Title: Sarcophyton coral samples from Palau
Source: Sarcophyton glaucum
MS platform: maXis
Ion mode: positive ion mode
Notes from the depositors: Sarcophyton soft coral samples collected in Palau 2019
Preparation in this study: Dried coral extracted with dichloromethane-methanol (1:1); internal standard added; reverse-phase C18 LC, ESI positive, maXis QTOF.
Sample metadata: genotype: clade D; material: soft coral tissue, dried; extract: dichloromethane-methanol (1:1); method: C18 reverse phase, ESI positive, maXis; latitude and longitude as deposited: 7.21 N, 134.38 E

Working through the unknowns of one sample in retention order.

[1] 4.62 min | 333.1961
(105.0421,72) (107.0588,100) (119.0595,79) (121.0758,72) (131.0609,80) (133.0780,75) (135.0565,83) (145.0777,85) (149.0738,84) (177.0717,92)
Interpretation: Formula: undetermined. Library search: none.

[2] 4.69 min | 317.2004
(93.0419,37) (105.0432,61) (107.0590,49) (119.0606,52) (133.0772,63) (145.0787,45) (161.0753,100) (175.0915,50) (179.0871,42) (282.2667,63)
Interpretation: Fragments with one fitting formula: 119.0606 C7H7N2+. Formula: undetermined. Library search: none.

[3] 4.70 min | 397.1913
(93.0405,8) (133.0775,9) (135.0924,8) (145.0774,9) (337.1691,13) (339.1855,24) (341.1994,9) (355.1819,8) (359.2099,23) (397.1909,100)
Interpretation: Losses from the precursor: C2H4O2 to 337.1691. Formula: undetermined. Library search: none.

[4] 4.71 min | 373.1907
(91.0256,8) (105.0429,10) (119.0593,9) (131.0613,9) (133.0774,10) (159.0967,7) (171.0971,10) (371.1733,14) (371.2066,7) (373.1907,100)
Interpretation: Formula: undetermined. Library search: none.

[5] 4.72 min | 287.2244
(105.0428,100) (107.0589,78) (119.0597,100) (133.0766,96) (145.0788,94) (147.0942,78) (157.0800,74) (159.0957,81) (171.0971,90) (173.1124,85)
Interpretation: Formula: undetermined. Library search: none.

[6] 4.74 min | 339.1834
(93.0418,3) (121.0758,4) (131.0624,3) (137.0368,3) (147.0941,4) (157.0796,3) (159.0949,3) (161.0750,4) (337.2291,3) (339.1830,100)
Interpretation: Formula: undetermined. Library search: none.

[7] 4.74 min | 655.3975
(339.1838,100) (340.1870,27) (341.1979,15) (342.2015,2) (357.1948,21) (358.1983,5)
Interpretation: Composition C40H56NaO6+; not identified further. Some main peaks are unassigned, so the spectrum may be mixed.

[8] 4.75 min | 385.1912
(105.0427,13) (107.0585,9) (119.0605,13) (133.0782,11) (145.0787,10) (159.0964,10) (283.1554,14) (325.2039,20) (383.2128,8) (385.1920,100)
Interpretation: Fragments with one fitting formula: 119.0605 C7H7N2+. Formula: undetermined. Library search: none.

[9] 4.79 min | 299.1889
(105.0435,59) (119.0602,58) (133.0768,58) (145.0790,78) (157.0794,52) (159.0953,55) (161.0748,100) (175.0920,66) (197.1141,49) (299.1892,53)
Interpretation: Formula: undetermined. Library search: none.

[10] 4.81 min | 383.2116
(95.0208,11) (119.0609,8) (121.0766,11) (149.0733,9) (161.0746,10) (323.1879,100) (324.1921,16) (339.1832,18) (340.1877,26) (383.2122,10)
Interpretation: Ion formula probably C26H27N2O+. May be an in-source fragment. Some main peaks are unassigned, so the spectrum may be mixed.

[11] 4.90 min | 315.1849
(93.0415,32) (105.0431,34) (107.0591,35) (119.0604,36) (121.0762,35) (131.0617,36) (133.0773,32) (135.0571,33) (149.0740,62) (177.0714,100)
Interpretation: Fragments with one fitting formula: 119.0604 C7H7N2+. Formula: undetermined. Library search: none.

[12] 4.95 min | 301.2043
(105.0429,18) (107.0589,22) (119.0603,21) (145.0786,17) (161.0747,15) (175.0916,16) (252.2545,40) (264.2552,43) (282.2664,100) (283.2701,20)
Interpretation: Formula: undetermined. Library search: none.

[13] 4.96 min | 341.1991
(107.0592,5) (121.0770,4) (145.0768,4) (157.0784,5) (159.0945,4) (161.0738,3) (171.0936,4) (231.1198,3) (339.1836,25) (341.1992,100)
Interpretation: Formula: undetermined. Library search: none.

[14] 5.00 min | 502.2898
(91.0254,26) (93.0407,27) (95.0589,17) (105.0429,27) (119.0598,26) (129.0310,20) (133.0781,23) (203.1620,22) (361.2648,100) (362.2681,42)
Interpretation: Fragments with one fitting formula: 119.0598 C7H7N2+. Formula: undetermined. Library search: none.

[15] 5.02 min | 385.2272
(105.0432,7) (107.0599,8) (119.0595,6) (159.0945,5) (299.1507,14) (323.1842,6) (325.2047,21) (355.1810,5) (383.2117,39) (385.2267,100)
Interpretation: Losses from the precursor: C2H4O2 to 325.2047. Fragments with one fitting formula: 107.0599 C6H7N2+. Formula: undetermined. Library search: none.
